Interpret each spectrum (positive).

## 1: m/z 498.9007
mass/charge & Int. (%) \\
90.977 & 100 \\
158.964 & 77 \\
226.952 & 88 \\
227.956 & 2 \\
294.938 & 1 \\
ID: Likely salt cluster ion: C7H3O10F6Na6+. Estimated probability 0.96. Retention time: 5.7 min.

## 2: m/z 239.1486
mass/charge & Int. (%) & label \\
62.074 & 5 &  \\
62.982 & 30 &  \\
73.043 & 5 &  \\
77.980 & 5 &  \\
87.044 & 5 & C4H7O2+ \\
89.060 & 100 & C4H9O2+ \\
90.977 & 6 &  \\
129.988 & 61 &  \\
133.086 & 48 & C6H13O3+ \\
232.226 & 7 &  \\
ID: Tentatively pentaethylene glycol, OCCOCCOCCOCCOCCO (C10H22O6, [M+H]+). Estimated probability 0.59. Retention time: 5.7 min.
Possible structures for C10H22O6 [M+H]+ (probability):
pentaethylene glycol, OCCOCCOCCOCCOCCO 0.59
none of these 0.41

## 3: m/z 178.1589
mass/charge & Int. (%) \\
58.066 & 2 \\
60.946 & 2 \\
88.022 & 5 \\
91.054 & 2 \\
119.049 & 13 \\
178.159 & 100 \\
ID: Tentative composition C12H20N+. Retention time: 5.7 min.

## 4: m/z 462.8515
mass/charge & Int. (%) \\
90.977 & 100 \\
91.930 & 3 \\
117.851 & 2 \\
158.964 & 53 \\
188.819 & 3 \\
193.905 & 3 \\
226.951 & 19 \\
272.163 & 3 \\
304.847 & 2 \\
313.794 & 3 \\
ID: Likely salt cluster ion: C4H8O10Cl2Na6K+. Estimated probability 0.87. Retention time: 5.6 min.

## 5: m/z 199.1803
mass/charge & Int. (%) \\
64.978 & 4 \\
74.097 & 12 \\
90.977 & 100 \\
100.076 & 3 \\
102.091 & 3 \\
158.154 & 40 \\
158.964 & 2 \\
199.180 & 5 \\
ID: Tentative composition C11H23N2O+. Some main peaks are unassigned, so the spectrum may be mixed. Retention time: 5.6 min.

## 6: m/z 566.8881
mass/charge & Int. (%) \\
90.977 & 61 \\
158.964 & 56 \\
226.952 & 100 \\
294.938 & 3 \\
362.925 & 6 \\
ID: Reads as inorganic or metal-containing ion. Estimated probability 0.80. Retention time: 5.6 min.

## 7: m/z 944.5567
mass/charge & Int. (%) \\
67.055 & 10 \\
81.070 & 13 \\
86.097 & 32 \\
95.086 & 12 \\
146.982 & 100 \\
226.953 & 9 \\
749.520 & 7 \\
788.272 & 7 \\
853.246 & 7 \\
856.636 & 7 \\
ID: Small ions: 95.086 C7H11+, 86.097 C5H12N+, 81.070 C6H9+, 67.055 C5H7+. Possible markers: 86.097 (leucine or isoleucine immonium). Retention time: 5.6 min.

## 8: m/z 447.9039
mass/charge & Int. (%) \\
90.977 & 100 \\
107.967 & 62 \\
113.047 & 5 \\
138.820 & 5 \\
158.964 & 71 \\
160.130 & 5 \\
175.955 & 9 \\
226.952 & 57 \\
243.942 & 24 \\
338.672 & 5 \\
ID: Reads as inorganic or metal-containing ion. Estimated probability 0.80. Retention time: 5.6 min.
